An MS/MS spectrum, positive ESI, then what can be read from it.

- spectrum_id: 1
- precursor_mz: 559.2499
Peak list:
'83.0540','7'
'85.0314','6'
'113.0214','5'
'121.0285','23' C7H5O2+
'129.0518','7'
'152.0459','6'
'166.0493','100' C8H8NO3+
'167.0549','10'
'185.0409','5' C3H9N2O7+
'234.1133','30' C13H16NO3+
'243.0883','6'
'329.0928','5'
'357.1494','5' C12H25N2O10+
'396.1068','5'
'396.1667','44' C19H26NO8+
'397.1731','17'
'398.1805','5' C19H28NO8+
'496.1526','5'
Best ion formula, uncertain: C25H39N2O12+. Another ion of the same compound would help confirm this. Confidence 0.87. Observed at 3.9 min.

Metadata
Species: Citrus sinensis
Mass spectrometer: maXis 4G
Study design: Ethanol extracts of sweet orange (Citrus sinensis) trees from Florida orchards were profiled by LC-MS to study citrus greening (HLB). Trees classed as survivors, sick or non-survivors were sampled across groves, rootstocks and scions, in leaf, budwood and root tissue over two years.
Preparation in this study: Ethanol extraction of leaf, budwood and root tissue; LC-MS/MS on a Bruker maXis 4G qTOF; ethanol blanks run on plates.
Setting: orchard grove
Disease rating: 4
Health: Sick
Material: Budwood
Genotype: rootstock Swingle
Strain: Valencia scion
Extract: ethanol
Title: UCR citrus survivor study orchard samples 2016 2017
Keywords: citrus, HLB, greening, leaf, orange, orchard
